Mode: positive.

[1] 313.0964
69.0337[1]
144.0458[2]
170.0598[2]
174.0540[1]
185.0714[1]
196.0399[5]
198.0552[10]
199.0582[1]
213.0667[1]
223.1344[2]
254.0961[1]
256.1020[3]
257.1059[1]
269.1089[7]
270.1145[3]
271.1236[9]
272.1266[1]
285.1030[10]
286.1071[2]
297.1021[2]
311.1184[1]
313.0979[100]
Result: C20H13N2O2+; most likely C20H12N2O2 as [M+H]+. No structure assigned. Observed at 1307 s.
Possible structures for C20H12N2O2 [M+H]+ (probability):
Quinacridone, O=c1c2ccccc2[nH]c2cc3c(=O)c4ccccc4[nH]c3cc12 (7%)
O=C1C=C(c2c[nH]c3ccccc23)C(=O)c2c1[nH]c1ccccc21 (in silico) (3%)
other (90%)
Peak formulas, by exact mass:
69.0337: C4H5O+
170.0598: C11H8NO+ loss of C9H5NO
198.0552: C12H8NO2+ loss of C8H5N
213.0667: C12H9N2O2+ loss of C8H4
254.0961: C19H12N+ loss of CHNO2
269.1089: C19H13N2+ loss of CO2
285.1030: C19H13N2O+ loss of CO
313.0979: C20H13N2O2+ (precursor)

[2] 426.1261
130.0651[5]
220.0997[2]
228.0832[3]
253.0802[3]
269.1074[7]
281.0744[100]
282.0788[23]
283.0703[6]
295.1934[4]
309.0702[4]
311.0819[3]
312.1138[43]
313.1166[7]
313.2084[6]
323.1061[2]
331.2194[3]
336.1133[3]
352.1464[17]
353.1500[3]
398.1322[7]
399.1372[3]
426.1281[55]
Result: C25H20N3O2S+; most likely C25H19N3O2S as [M+H]+. No structure assigned. Observed at 1307 s.
Peak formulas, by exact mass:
130.0651: C9H8N+
269.1074: C19H13N2+ loss of C6H7NO2S
281.0744: C16H13N2OS+ loss of C9H7NO
312.1138: C20H14N3O+ loss of C5H6OS
398.1322: C24H20N3OS+ loss of CO
426.1281: C25H20N3O2S+ (precursor)

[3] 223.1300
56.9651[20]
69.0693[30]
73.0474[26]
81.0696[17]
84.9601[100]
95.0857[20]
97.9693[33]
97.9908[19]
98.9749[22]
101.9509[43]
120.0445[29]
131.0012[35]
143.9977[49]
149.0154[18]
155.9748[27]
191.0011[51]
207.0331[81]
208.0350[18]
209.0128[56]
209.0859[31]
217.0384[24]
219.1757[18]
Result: Fragments with one fitting formula: 95.0857 C7H11+, 81.0696 C6H9+. Formula: undetermined. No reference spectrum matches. Observed at 1320 s.

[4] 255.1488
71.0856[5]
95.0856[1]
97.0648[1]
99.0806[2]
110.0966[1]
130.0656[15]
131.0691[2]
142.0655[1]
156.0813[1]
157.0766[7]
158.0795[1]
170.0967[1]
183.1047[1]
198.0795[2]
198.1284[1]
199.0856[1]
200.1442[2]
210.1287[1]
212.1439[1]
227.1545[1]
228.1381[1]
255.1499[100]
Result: Tentatively Labradorin 2, CCCCCc1ncc(-c2c[nH]c3ccccc23)o1 or a related isomer (C16H18N2O, [M+H]+). Likely class: Indoles and derivatives. Observed at 1321 s.
Possible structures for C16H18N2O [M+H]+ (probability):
Labradorin 2, CCCCCc1ncc(-c2c[nH]c3ccccc23)o1 (21%)
4-(1H-indol-3-yl)-5-(2-methylpropyl)furan-2-amine, CC(C)Cc1oc(N)cc1-c1c[nH]c2ccccc12 (5%)
other (74%)
Peak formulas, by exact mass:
71.0856: C5H11+ loss of C11H8N2O
95.0856: C7H11+ loss of C9H8N2O
97.0648: C6H9O+ loss of C10H10N2
99.0806: C6H11O+ loss of C10H8N2
110.0966: C7H12N+ loss of C9H7NO
130.0656: C9H8N+ loss of C7H11NO
142.0655: C10H8N+ loss of C6H11NO
156.0813: C11H10N+ loss of C5H9NO
157.0766: C10H9N2+ loss of C6H10O
170.0967: C12H12N+ loss of C4H7NO
198.0795: C12H10N2O+•
198.1284: C14H16N+ loss of C2H3NO
200.1442: C14H18N+ loss of C2HNO
210.1287: C15H16N+ loss of CH3NO
212.1439: C15H18N+ loss of HNCO
227.1545: C15H19N2+ loss of CO
228.1381: C15H18NO+ loss of HCN
255.1499: C16H19N2O+ (precursor)

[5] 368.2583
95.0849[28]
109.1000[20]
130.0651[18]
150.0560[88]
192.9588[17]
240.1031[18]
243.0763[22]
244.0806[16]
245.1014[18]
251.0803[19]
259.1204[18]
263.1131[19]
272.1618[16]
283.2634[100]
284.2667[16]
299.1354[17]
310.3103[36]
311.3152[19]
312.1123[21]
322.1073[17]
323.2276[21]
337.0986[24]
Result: Fragments with one fitting formula: 130.0651 C9H8N+. Formula: undetermined. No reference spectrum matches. Observed at 1326 s.

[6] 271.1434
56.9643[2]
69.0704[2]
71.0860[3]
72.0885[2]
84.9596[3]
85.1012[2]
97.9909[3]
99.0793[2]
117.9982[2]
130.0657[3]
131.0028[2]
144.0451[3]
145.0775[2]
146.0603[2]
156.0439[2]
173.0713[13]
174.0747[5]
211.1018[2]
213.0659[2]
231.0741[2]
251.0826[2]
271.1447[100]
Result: Best ion formula, uncertain: C16H19N2O2+. Observed at 1326 s.

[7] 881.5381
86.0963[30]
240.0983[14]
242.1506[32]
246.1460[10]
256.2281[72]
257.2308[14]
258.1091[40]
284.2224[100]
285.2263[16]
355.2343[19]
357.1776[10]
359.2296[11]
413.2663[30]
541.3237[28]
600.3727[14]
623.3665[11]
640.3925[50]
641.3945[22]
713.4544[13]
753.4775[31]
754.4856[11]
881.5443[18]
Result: Fragments with one fitting formula: 86.0963 C5H12N+. Formula: undetermined. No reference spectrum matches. Observed at 1327 s.

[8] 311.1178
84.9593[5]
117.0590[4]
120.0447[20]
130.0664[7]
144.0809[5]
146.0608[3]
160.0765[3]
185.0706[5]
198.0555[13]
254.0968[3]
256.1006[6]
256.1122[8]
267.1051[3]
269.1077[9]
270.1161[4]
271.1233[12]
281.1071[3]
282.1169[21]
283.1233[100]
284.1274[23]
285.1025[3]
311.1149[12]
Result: Mass differences fit CO to 283.1233. Ranked ion formulas (unconfirmed): C21H15N2O+ 0.10. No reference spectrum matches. Observed at 1331 s.

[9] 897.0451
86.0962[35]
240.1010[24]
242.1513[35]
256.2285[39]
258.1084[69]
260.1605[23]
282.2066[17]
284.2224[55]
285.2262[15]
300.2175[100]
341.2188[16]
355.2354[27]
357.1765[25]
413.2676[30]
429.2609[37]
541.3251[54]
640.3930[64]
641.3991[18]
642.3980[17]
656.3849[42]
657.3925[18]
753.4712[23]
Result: Fragments with one fitting formula: 86.0962 C5H12N+. Formula: undetermined. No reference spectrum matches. Observed at 1331 s.

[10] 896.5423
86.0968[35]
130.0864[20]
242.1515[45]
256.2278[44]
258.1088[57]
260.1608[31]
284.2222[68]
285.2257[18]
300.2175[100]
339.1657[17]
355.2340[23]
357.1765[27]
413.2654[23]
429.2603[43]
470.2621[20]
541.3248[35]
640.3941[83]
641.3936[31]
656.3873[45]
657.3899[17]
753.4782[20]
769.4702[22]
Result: Fragments with one fitting formula: 130.0864 C6H12NO2+, 86.0968 C5H12N+. Formula: undetermined. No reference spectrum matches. Observed at 1337 s.

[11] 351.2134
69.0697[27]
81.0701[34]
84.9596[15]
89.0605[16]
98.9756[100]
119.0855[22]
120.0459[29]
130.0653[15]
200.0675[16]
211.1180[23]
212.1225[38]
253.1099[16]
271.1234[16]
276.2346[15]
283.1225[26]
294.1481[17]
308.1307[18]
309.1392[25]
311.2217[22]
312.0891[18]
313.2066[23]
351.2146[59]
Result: Fragments with one fitting formula: 130.0653 C9H8N+, 119.0855 C9H11+, 89.0605 C4H9O2+, 81.0701 C6H9+, 69.0697 C5H9+. Formula: undetermined. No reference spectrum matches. Observed at 1338 s.

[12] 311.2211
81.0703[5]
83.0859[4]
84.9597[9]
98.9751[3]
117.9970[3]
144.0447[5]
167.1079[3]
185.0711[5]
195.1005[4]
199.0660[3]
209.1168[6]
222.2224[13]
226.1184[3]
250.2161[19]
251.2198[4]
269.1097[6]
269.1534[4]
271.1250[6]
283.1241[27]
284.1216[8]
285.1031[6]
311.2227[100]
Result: Best ion formula, uncertain: C18H31O4+. The call may need more than this one scan. Observed at 1340 s.

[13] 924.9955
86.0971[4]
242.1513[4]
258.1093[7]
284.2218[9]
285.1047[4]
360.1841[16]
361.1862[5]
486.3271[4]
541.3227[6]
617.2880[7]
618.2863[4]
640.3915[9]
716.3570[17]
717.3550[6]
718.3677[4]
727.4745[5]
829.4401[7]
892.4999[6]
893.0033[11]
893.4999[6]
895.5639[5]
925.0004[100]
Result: Fragments with one fitting formula: 86.0971 C5H12N+. Formula: undetermined. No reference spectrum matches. Observed at 1351 s.

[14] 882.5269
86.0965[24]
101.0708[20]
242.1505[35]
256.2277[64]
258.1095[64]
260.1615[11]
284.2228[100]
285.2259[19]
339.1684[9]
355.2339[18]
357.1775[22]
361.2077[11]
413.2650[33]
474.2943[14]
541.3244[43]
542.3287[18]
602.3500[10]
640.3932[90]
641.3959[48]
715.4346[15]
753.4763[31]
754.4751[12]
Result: Fragments with one fitting formula: 101.0708 C4H9N2O+, 86.0965 C5H12N+. Formula: undetermined. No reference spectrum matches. Observed at 1356 s.

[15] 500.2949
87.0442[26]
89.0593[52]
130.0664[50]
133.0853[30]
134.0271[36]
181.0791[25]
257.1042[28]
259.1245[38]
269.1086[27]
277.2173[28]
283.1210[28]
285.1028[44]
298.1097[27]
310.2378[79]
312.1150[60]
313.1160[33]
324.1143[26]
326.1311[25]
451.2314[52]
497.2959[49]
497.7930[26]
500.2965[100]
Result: Fragments with one fitting formula: 89.0593 C4H9O2+, 87.0442 C4H7O2+. Formula: undetermined. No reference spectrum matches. Observed at 1357 s.

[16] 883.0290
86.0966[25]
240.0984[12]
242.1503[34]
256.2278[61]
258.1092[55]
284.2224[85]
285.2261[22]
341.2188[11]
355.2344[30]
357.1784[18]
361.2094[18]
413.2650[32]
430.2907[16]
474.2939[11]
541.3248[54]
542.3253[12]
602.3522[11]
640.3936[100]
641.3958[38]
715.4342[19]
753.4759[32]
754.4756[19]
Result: Fragments with one fitting formula: 86.0966 C5H12N+. Formula: undetermined. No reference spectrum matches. Observed at 1358 s.

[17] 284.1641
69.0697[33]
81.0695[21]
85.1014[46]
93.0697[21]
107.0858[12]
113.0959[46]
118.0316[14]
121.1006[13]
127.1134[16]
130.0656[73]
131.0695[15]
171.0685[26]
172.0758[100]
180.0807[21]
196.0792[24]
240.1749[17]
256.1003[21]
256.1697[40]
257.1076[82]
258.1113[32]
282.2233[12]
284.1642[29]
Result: C18H22NO2+; most likely C18H21NO2 as [M+H]+. No structure assigned. Observed at 1368 s.
Peak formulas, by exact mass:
69.0697: C5H9+
81.0695: C6H9+
85.1014: C6H13+ loss of C12H9NO2
93.0697: C7H9+ loss of C11H13NO2
107.0858: C8H11+ loss of C10H11NO2
113.0959: C7H13O+ loss of C11H9NO
121.1006: C9H13+ loss of C9H9NO2
130.0656: C9H8N+ loss of C9H14O2
171.0685: C11H9NO+•
172.0758: C11H10NO+ loss of C7H12O
180.0807: C13H10N+ loss of C5H12O2
240.1749: C17H22N+ loss of CO2
256.1697: C17H22NO+ loss of CO
284.1642: C18H22NO2+ (precursor)

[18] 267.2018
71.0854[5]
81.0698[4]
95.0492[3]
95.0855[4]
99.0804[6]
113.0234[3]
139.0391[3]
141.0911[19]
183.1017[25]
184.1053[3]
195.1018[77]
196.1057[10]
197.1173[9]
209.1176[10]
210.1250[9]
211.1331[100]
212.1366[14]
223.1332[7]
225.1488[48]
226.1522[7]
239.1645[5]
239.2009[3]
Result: Formula: undetermined. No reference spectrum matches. Observed at 1387 s.

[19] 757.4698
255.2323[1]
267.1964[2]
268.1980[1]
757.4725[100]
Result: C38H70NaO13+; most likely C38H70O13 as [M+Na]+. No structure assigned. Another ion of the same compound would help confirm this. Observed at 1396 s.
Peak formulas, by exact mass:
255.2323: C16H31O2+
267.1964: C16H27O3+
757.4725: C38H70NaO13+ (precursor)

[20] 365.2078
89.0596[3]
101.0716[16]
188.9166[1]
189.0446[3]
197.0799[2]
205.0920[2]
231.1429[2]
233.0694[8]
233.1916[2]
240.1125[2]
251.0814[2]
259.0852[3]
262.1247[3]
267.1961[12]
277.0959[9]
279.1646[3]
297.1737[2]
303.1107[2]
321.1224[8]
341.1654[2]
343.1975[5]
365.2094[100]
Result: Fragments with one fitting formula: 101.0716 C4H9N2O+, 89.0596 C4H9O2+. Formula: undetermined. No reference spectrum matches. Observed at 1400 s.

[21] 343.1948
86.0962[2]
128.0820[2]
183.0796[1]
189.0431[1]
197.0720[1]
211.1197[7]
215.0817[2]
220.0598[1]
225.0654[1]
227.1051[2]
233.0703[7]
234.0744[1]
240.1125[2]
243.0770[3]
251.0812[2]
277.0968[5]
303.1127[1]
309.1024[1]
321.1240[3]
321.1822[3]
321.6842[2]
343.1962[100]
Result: Fragments with one fitting formula: 128.0820 C5H10N3O+, 86.0962 C5H12N+. Formula: undetermined. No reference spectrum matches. Observed at 1406 s.

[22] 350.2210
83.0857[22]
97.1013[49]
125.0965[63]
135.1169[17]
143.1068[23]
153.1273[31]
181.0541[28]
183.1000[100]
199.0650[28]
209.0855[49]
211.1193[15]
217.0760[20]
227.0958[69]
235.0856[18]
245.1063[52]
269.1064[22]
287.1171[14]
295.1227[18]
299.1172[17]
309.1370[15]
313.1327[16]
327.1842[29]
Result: Fragments with one fitting formula: 153.1273 C10H17O+, 143.1068 C8H15O2+, 135.1169 C10H15+, 125.0965 C8H13O+, 97.1013 C7H13+, 83.0857 C6H11+. Formula: undetermined. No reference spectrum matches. Observed at 1445 s.

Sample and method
Organism: Pseudomonas putida
Acquired on: maXis
Preparation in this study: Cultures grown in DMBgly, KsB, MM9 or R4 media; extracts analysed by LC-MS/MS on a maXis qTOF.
Medium: DMBgly
Strain: BW11M1
Data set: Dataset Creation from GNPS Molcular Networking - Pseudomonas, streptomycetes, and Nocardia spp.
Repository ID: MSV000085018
